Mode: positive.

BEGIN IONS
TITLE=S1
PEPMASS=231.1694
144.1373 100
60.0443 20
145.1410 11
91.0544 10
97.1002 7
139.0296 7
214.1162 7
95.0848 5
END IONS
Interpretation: Ion formula probably C11H23N2O3+. Confidence 0.71. Retention 402 s.
Fragment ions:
60.0443: C2H6NO+
91.0544: C7H7+
95.0848: C7H11+
97.1002: C7H13+
144.1373: C8H18NO+ (C3H5NO2 lost)
Candidates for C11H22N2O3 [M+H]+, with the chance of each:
CN(CCC1CCOCC1)C(=O)C(N)CO 11%
CC1(C)C(O)C(C)(C)C1NC(=O)C(N)CO 6%
other 83%

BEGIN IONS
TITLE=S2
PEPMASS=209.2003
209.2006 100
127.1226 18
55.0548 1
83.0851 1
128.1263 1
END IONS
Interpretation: Ion C13H25N2+, likely [M+H]+ of C13H24N2; structure open. Confidence 0.84. Retention 407 s.
Fragment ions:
55.0548: C4H7+
83.0851: C6H11+
127.1226: C7H15N2+ (C6H10 lost)
209.2006: C13H25N2+ precursor

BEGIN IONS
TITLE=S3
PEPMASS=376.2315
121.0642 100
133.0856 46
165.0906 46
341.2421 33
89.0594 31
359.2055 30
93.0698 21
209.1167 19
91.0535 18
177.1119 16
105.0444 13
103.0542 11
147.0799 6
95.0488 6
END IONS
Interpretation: Likely OCCOCCOCCOCCOCCOCCOc1ccccc1 (C18H30O7, [M+NH4]+). Likely class: Phenol ethers. Confidence 0.75. Retention 410 s.
Fragment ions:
89.0594: C4H9O2+ from *CCOCCO
91.0535: C7H7+
93.0698: C7H9+
95.0488: C6H7O+ from *Oc1ccccc1
103.0542: C8H7+
121.0642: C8H9O+ from *CCOc1ccccc1
133.0856: C6H13O3+ from *CCOCCOCCO
147.0799: C10H11O+
165.0906: C10H13O2+ from *CCOCCOc1ccccc1
177.1119: C8H17O4+ from *CCOCCOCCOCCO
359.2055: C18H31O7+ (NH3 lost)
Candidates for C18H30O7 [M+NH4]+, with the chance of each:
OCCOCCOCCOCCOCCOCCOc1ccccc1 75%
other 25%

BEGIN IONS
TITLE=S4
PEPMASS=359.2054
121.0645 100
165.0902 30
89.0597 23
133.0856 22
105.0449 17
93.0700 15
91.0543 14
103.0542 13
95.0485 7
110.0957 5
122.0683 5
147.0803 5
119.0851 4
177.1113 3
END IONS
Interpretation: [M+H]+ of C18H30O7; best candidate, uncertain: OCCOCCOCCOCCOCCOCCOc1ccccc1. Confidence 0.65. Retention 410 s.
Fragment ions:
89.0597: C4H9O2+
91.0543: C7H7+
93.0700: C7H9+
95.0485: C6H7O+
103.0542: C8H7+
121.0645: C8H9O+
133.0856: C6H13O3+
147.0803: C10H11O+
165.0902: C10H13O2+
Candidates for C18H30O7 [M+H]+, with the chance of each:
OCCOCCOCCOCCOCCOCCOc1ccccc1 65%
other 35%

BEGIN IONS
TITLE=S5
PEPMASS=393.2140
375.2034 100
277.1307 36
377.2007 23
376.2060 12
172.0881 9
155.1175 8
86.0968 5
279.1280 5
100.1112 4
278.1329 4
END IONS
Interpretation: Precursor loses H2O to 375.2034. Small ions: 86.0968 C5H12N+. Candidate ion formulas, none certain: C24H29N2O3+ (score 0.36, explains 76%). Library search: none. Retention 413 s.

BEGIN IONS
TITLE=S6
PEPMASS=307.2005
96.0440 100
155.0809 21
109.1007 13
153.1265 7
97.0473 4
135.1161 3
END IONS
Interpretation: Ion formula probably C17H27N2O3+. Confidence 0.57. Retention 416 s.
Fragment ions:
96.0440: C5H6NO+
109.1007: C8H13+
153.1265: C10H17O+
155.0809: C7H11N2O2+

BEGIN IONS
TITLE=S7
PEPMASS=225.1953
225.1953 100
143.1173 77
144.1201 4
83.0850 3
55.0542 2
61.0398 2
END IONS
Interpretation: Ion C13H25N2O+, likely [M+H]+ of C13H24N2O; structure open. Confidence 0.90. Retention 417 s.
Fragment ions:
83.0850: C6H11+
143.1173: C7H15N2O+ (C6H10 lost)
225.1953: C13H25N2O+ precursor
Candidates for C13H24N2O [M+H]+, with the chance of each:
Dicyclohexylurea, O=C(NC1CCCCC1)NC1CCCCC1 13%
other 87%

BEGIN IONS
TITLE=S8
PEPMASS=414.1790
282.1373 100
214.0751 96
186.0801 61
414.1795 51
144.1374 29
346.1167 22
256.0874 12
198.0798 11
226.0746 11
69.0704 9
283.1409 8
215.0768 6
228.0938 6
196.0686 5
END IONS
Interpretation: Precursor loses C5H8 to 346.1167, C5H8O4 to 282.1373. Small ions: 69.0704 C5H9+. No formula scored well. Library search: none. Retention 423 s.

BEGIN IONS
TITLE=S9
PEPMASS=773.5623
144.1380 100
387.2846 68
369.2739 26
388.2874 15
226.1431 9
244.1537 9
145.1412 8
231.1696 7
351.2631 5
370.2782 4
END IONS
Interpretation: Ion formula probably C40H77N4O10+. This ion alone may not settle the call. Confidence 0.75. Retention 424 s.
Fragment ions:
144.1380: C8H18NO+
226.1431: C12H20NO3+
231.1696: C11H23N2O3+
244.1537: C12H22NO4+
351.2631: C20H35N2O3+
369.2739: C20H37N2O4+
387.2846: C20H39N2O5+

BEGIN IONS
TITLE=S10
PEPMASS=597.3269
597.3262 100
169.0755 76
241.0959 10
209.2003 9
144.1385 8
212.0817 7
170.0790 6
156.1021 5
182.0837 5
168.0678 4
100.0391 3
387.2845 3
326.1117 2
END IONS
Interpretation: Small ions: 156.1021 C8H14NO2+, 144.1385 C8H18NO+. Candidate ion formulas, none certain: C32H45N4O7+ (score 0.12, explains 95%). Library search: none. Retention 425 s.

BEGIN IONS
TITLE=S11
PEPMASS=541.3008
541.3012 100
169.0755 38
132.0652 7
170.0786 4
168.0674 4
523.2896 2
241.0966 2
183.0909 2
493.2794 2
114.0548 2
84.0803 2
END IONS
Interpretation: Small ions: 132.0652 C5H10NO3+. Candidate ion formulas, none certain: C29H41N4O6+ (score 0.10, explains 94%). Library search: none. Retention 430 s.

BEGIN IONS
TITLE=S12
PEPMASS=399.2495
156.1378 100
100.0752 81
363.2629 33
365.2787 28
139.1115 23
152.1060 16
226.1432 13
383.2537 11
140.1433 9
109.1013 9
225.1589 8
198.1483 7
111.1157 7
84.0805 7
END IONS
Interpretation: Ion formula probably C20H35N2O6+. This ion alone may not settle the call. Confidence 0.63. Retention 431 s.
Fragment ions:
84.0805: C5H10N+
100.0752: C5H10NO+
109.1013: C8H13+
111.1157: C8H15+
139.1115: C9H15O+
140.1433: C9H18N+
152.1060: C9H14NO+
156.1378: C9H18NO+
198.1483: C11H20NO2+
225.1589: C12H21N2O2+
226.1432: C12H20NO3+

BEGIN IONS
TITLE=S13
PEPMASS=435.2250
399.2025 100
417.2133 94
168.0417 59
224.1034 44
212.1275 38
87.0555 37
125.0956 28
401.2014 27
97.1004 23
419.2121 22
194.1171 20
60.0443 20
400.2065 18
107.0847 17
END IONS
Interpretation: Precursor loses H2O to 417.2133, 2 H2O to 399.2025. Small ions: 107.0847 C8H11+, 97.1004 C7H13+, 87.0555 C3H7N2O+, 60.0443 C2H6NO+. No formula scored well. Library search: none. Retention 434 s.

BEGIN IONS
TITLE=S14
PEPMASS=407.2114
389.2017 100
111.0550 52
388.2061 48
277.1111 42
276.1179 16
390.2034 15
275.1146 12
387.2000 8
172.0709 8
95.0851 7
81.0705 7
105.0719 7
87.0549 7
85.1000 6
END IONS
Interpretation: Precursor loses H2O to 389.2017. Small ions: 111.0550 C5H7N2O+, 95.0851 C7H11+, 87.0549 C3H7N2O+, 85.1000 C6H13+, 81.0705 C6H9+. No formula scored well. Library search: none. Retention 435 s.

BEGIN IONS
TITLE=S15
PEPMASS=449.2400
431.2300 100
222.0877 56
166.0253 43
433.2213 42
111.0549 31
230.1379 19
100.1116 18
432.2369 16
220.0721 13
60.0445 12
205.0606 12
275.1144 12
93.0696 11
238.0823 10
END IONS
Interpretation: Precursor loses H2O to 431.2300. Candidate ion formulas, none certain: C27H33N2O4+ (score 0.57, explains 93%); C25H34N2NaO4+ (score 0.09, explains 97%). Top candidate: [M+H]+ of C27H32N2O4. Under C27H33N2O4+: main product ions: 431.2300 C27H31N2O3+, 230.1379 C11H20NO4+, 205.0606 C10H9N2O3+, 111.0549 C5H7N2O+, 100.1116 C6H14N+, 93.0696 C7H9+, 60.0445 C2H6NO+. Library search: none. Retention 438 s.

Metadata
Sample origin: Streptomyces sp. BRA-346
Instrument: ESI-qQTOF Impact II
Study design: Streptomyces sp. BRA-346 was cultured in A1 medium with or without chemical elicitors to induce epoxyketone peptide production. Crude ethyl acetate extracts and 50% methanol C8 fractions were compared by UPLC-MS/MS and molecular networking.
Sample: dose: 100 uM; treatment: procaine; medium: A1 medium
Title: Streptomyces sp. BRA-346 ChemicalElicitation
